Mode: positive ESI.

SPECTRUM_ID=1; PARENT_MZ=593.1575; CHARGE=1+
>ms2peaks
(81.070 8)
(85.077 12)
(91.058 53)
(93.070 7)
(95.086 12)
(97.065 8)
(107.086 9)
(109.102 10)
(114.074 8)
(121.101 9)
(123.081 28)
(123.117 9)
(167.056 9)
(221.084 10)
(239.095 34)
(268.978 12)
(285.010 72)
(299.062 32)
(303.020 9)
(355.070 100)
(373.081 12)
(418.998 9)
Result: Reads as siloxane background ion. tR 693 s.

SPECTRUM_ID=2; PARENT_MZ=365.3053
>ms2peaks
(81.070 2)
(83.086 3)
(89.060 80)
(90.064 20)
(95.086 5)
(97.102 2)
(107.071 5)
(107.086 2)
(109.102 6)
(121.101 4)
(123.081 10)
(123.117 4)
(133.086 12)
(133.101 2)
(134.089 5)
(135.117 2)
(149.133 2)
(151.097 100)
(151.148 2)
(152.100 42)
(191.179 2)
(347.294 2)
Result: The ion is C23H41O3+. Much of the strong signal is not assigned to this ion. tR 677 s.

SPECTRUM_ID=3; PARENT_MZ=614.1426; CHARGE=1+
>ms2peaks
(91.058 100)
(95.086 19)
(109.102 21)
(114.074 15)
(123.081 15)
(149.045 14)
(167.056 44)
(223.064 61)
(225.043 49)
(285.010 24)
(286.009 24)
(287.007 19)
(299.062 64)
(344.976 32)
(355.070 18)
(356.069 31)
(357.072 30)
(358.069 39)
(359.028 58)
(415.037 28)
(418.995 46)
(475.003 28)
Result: By mass alone: 149.045 C5H9O5+, 109.102 C8H13+, 95.086 C7H11+. tR 691 s.

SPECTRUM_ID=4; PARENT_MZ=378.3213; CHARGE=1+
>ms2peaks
(83.086 4) [C6H11+]
(85.102 22) [C6H13+]
(87.045 86) [C4H7O2+]
(89.060 26)
(95.086 5) [C7H11+]
(97.102 4) [C7H13+]
(103.039 87) [C4H7O3+]
(103.076 100) [C5H11O2+]
(107.071 38) [C4H11O3+]
(109.102 4) [C8H13+]
(117.055 18) [C5H9O3+]
(119.071 50) [C5H11O3+]
(121.101 5)
(123.081 30)
(124.084 14)
(147.065 30) [C6H11O4+]
(151.097 7) [C6H15O4+]
(165.076 25) [C6H13O5+]
(179.092 7) [C7H15O5+]
(181.122 4)
(315.289 4)
(361.295 7) [C20H41O5+ (NH3 lost)]
Result: Best ion formula, uncertain: C20H44NO5+. This spectrum alone may not be enough to confirm it. tR 673 s.

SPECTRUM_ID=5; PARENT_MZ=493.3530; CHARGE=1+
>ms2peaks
(81.071 4)
(83.086 3)
(95.086 9) [C7H11+]
(97.065 3)
(101.060 4) [C5H9O2+]
(107.086 5) [C8H11+]
(109.102 9) [C8H13+]
(119.086 4)
(121.102 19)
(123.081 100)
(123.117 6) [C9H15+]
(133.101 3)
(135.117 3)
(137.096 4)
(139.112 4) [C9H15O+]
(141.091 6) [C8H13O2+]
(149.133 4)
(161.133 3)
(163.112 4)
(181.122 17) [C11H17O2+]
(199.133 4) [C11H19O3+]
(239.163 3)
Result: Best ion formula, uncertain: C29H49O6+. tR 675 s.

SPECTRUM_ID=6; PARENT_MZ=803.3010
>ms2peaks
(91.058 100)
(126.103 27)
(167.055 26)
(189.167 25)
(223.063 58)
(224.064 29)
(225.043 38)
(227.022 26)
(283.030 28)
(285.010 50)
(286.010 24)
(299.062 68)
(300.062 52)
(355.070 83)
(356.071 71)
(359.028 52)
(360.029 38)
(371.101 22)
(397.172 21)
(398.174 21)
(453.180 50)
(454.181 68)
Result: By mass alone: 126.103 C6H12N3+. tR 756 s.

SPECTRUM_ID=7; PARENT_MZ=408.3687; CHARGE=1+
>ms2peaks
(85.102 2)
(89.060 77)
(107.071 7) [C4H11O3+]
(117.055 1)
(133.086 45)
(151.096 8) [C6H15O4+]
(177.112 9)
(195.123 100) [C8H19O5+]
Result: Tentatively 2-[2-[2-(2-tetradecoxyethoxy)ethoxy]ethoxy]ethanol, CCCCCCCCCCCCCCOCCOCCOCCOCCO or a related isomer (C22H46O5, [M+NH4]+). Likely class: Organooxygen compounds. tR 675 s.
Candidates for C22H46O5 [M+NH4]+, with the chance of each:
2-[2-[2-(2-tetradecoxyethoxy)ethoxy]ethoxy]ethanol, CCCCCCCCCCCCCCOCCOCCOCCOCCO: 0.64
other: 0.36

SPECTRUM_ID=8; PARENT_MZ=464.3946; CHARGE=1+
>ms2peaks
(77.061 12) [C3H9O2+]
(81.071 10) [C6H9+]
(87.045 100) [C4H7O2+]
(89.060 24)
(95.086 13) [C7H11+]
(97.065 24) [C6H9O+]
(103.076 29) [C5H11O2+]
(123.081 21)
(163.097 69) [C7H15O4+]
(173.012 10)
(189.006 13)
(224.066 11)
(225.043 14)
(251.083 10)
(252.085 10)
(299.062 19)
(300.062 20)
(341.199 10)
(351.205 12)
(359.209 22)
(377.221 13)
(382.226 10)
Result: Best ion formula, uncertain: C25H54NO6+. tR 717 s.

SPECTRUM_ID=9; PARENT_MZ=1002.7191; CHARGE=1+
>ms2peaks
(81.071 7) [C6H9+]
(95.086 4) [C7H11+]
(105.070 5) [C8H9+]
(109.102 5) [C8H13+]
(119.086 4)
(123.117 9) [C9H15+]
(131.086 8) [C10H11+]
(133.101 7) [C10H13+]
(135.117 8) [C10H15+]
(147.117 9) [C11H15+]
(149.133 4)
(159.117 4)
(161.133 7) [C12H17+]
(173.133 90) [C13H17+]
(175.148 38) [C13H19+]
(185.133 7) [C14H17+]
(187.148 12) [C14H19+]
(255.211 13) [C19H27+]
(257.226 100) [C19H29+]
(401.269 7) [C25H37O4+]
(683.467 8) [C45H63O5+]
(685.485 5) [C45H65O5+]
Result: Best ion formula, uncertain: C65H96NO7+. tR 698 s.

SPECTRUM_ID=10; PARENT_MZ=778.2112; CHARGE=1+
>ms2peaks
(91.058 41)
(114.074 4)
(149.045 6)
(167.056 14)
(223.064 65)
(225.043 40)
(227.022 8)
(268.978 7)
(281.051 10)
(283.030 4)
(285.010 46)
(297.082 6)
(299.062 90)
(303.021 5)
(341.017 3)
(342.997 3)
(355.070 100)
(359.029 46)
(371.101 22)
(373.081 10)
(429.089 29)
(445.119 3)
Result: Reads as siloxane background ion. tR 695 s.

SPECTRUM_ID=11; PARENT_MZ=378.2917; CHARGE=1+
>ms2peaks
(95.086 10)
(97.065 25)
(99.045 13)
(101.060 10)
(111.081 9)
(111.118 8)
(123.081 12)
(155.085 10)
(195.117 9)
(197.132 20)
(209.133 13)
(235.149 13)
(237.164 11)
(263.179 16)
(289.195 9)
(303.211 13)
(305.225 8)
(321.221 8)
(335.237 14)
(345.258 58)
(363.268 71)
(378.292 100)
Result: By mass alone: 111.118 C8H15+, 111.081 C7H11O+, 101.060 C5H9O2+, 99.045 C5H7O2+, 97.065 C6H9O+, 95.086 C7H11+. tR 729 s.

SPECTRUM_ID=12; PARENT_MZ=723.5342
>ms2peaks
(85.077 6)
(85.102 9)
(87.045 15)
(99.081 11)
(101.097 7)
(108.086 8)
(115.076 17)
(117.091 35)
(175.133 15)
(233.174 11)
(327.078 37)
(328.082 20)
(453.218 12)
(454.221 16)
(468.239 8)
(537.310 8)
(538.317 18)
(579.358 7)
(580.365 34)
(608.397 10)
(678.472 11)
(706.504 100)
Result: By mass alone: 117.091 C6H13O2+, 115.076 C6H11O2+, 101.097 C6H13O+, 99.081 C6H11O+, 87.045 C4H7O2+, 85.077 C4H9N2+. tR 751 s.

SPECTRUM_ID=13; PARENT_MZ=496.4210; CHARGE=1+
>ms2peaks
(81.070 2)
(83.086 5) [C6H11+]
(85.102 16) [C6H13+]
(87.045 3)
(89.060 100)
(95.086 6) [C7H11+]
(97.065 5) [C6H9O+]
(97.102 6) [C7H13+]
(99.045 2)
(109.102 3)
(111.117 5) [C8H15+]
(113.060 3)
(117.092 3)
(123.081 6)
(123.117 3)
(133.086 50)
(177.112 16)
(195.123 3)
(283.175 12) [C12H27O7+]
(285.279 8)
(329.305 2)
(479.395 22) [C26H55O7+ (NH3 lost)]
Result: Tentatively 3,6,9,12,15,18-Hexaoxadotriacontan-1-ol, CCCCCCCCCCCCCCOCCOCCOCCOCCOCCOCCO or a related isomer (C26H54O7, [M+NH4]+). Likely class: Organooxygen compounds. tR 764 s.
Candidates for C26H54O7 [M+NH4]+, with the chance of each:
3,6,9,12,15,18-Hexaoxadotriacontan-1-ol, CCCCCCCCCCCCCCOCCOCCOCCOCCOCCOCCO: 0.35
other: 0.65

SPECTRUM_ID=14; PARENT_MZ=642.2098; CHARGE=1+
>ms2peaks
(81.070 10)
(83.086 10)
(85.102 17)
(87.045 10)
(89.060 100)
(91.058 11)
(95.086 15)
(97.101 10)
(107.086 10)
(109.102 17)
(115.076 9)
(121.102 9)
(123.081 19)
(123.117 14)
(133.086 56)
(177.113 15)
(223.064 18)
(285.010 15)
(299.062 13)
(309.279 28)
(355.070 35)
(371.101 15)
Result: By mass alone: 133.086 C6H13O3+, 123.117 C9H15+, 115.076 C6H11O2+, 109.102 C8H13+, 107.086 C8H11+, 97.101 C7H13+, 95.086 C7H11+, 89.060 C4H9O2+, 87.045 C4H7O2+, 85.102 C6H13+, 83.086 C6H11+, 81.070 C6H9+. Often a marker: 133.086 (polyethylene glycol unit), 89.060 (polyethylene glycol unit); isomers are possible. tR 691 s.

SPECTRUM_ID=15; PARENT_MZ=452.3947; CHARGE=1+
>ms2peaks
(81.070 3)
(83.086 6) [C6H11+]
(85.102 18) [C6H13+]
(87.045 4)
(89.060 100)
(93.071 3)
(95.086 4) [C7H11+]
(97.065 9) [C6H9O+]
(97.102 8) [C7H13+]
(99.045 7) [C5H7O2+]
(101.060 3)
(107.071 3)
(109.101 4)
(111.117 3)
(113.060 4)
(123.081 6)
(133.086 56)
(151.097 4) [C6H15O4+]
(177.112 14)
(239.149 23) [C10H23O6+]
(285.279 5)
(435.368 31) [C24H51O6+ (NH3 lost)]
Result: Tentatively CCCCCCCCCCCCCCOCCOCCOCCOCCOCCO or a related isomer (C24H50O6, [M+NH4]+). Likely class: Organooxygen compounds. tR 763 s.
Candidates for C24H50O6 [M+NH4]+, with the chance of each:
CCCCCCCCCCCCCCOCCOCCOCCOCCOCCO: 0.11
other: 0.89

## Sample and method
Source given for the study: Bacillariophyta
MS platform: Q Exactive
Preparation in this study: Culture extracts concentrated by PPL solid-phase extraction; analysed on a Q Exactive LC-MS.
Extract: PPL solid-phase extraction
Study: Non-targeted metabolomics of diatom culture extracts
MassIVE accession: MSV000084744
